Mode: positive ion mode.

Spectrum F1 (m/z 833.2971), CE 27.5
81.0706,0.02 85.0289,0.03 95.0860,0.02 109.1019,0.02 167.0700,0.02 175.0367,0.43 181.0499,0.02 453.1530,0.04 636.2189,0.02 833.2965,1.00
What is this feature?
Fragments with one fitting formula: 95.0860 C7H11+, 85.0289 C4H5O2+.

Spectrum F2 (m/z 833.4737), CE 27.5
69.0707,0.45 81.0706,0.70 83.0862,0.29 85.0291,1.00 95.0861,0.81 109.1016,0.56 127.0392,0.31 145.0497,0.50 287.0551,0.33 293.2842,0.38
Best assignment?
Fragments with one fitting formula: 145.0497 C6H9O4+, 127.0392 C6H7O3+, 109.1016 C8H13+, 95.0861 C7H11+, 85.0291 C4H5O2+, 83.0862 C6H11+.

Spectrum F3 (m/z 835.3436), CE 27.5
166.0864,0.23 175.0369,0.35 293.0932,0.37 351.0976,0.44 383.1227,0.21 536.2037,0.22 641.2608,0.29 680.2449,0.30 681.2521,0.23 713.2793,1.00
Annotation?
Ion C42H51N4O14+, likely [M+H]+ of C42H50N4O14; structure open. Class: Tetrapyrroles and derivatives. (p = 0.81).
Annotated peaks: 166.0864 C9H12NO2+; 293.0932 C17H13N2O3+; 351.0976 C19H15N2O5+; 383.1227 C17H21NO9+•; 536.2037 C28H30N3O8+; 680.2449 C34H38N3O12+; 713.2793 C35H43N3O13+•

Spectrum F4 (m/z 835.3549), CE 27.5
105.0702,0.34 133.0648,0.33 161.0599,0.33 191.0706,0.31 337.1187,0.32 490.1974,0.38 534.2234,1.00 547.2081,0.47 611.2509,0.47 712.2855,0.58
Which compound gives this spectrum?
Fragments with one fitting formula: 105.0702 C8H9+.

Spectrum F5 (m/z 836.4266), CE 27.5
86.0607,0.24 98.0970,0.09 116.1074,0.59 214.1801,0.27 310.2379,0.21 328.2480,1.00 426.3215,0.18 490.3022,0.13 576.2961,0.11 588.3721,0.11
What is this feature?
Fragments with one fitting formula: 116.1074 C6H14NO+, 98.0970 C6H12N+, 86.0607 C4H8NO+.

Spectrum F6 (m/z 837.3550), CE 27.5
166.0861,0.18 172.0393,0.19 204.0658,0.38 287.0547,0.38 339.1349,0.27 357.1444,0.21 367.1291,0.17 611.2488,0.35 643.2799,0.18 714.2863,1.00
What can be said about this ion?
Unknown.

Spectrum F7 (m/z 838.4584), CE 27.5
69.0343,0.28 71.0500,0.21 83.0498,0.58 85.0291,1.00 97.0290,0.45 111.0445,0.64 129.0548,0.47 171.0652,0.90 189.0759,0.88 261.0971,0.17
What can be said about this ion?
Ion formula probably C43H68NO15+. (p = 0.79).
Annotated peaks: 69.0343 C4H5O+; 71.0500 C4H7O+; 83.0498 C5H7O+; 85.0291 C4H5O2+; 97.0290 C5H5O2+; 111.0445 C6H7O2+; 129.0548 C6H9O3+; 171.0652 C8H11O4+; 189.0759 C8H13O5+; 261.0971 C11H17O7+

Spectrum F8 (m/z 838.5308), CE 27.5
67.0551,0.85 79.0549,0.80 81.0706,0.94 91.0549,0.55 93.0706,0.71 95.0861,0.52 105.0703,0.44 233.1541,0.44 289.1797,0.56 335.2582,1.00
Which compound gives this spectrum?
Fragments with one fitting formula: 105.0703 C8H9+, 95.0861 C7H11+, 93.0706 C7H9+, 91.0549 C7H7+, 79.0549 C6H7+. Commonly read as 91.0549 (benzyl or tropylium), though other structures fit.

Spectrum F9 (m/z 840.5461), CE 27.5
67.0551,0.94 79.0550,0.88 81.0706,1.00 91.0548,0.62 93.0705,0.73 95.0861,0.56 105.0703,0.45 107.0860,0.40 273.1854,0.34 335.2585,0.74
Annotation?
Fragments with one fitting formula: 107.0860 C8H11+, 105.0703 C8H9+, 95.0861 C7H11+, 93.0705 C7H9+, 91.0548 C7H7+, 81.0706 C6H9+. Commonly read as 91.0548 (benzyl or tropylium), though other structures fit.

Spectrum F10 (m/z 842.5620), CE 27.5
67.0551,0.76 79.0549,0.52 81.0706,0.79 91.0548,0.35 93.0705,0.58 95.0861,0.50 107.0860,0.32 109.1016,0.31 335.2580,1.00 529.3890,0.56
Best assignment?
Fragments with one fitting formula: 109.1016 C8H13+, 107.0860 C8H11+, 95.0861 C7H11+, 93.0705 C7H9+, 91.0548 C7H7+, 81.0706 C6H9+, 79.0549 C6H7+. Commonly read as 91.0548 (benzyl or tropylium), though other structures fit.

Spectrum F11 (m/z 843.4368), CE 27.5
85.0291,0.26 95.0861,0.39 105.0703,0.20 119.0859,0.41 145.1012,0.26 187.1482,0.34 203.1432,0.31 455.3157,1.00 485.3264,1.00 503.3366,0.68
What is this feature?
Ion C42H67O17+, likely [M+H]+ of C42H66O17; structure open. (p = 0.73).
Annotated peaks: 85.0291 C4H5O2+; 95.0861 C7H11+; 105.0703 C8H9+; 119.0859 C9H11+; 145.1012 C11H13+; 187.1482 C14H19+; 203.1432 C14H19O+; 455.3157 C29H43O4+; 485.3264 C30H45O5+; 503.3366 C30H47O6+

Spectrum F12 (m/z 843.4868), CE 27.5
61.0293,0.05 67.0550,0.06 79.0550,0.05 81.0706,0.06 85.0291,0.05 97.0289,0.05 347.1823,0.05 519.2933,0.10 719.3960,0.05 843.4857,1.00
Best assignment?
Fragments with one fitting formula: 97.0289 C5H5O2+, 85.0291 C4H5O2+, 81.0706 C6H9+.

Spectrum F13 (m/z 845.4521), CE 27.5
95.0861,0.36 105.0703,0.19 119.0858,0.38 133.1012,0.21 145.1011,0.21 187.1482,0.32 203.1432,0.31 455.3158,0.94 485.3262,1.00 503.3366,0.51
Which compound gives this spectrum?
[M+H]+ of C42H68O17; a weak lead is CC1(C)CCC2(C(=O)O)C(O)CC3(C)C(=CCC4C5(C)CC(O)C(OC6OC(CO)C(O)C(O)C6OC6OC(CO)C(O)C(O)C6O)C(CO)(CO)C5CCC43C)C2C1 or something close to it. Class: Prenol lipids. (p = 0.52).
Annotated peaks: 95.0861 C7H11+; 105.0703 C8H9+; 119.0858 C9H11+; 133.1012 C10H13+; 145.1011 C11H13+; 187.1482 C14H19+; 203.1432 C14H19O+; 455.3158 C29H43O4+; 485.3262 C30H45O5+; 503.3366 C30H47O6+

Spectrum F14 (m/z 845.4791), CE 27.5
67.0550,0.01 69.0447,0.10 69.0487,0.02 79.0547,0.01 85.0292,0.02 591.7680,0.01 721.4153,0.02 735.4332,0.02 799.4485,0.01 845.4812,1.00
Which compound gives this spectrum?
Fragments with one fitting formula: 79.0547 C6H7+, 69.0447 C3H5N2+.

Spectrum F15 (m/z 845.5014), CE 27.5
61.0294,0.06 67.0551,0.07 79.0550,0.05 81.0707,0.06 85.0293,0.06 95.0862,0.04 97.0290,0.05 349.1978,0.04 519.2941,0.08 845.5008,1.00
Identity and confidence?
Fragments with one fitting formula: 97.0290 C5H5O2+, 95.0862 C7H11+.

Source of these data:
Organism listed for the study: Platycodon grandiflorus
Acquired on: Q Exactive
Title: Reference metabolome of Platycodon grandiflorus, several tissues, redundant spectra removed
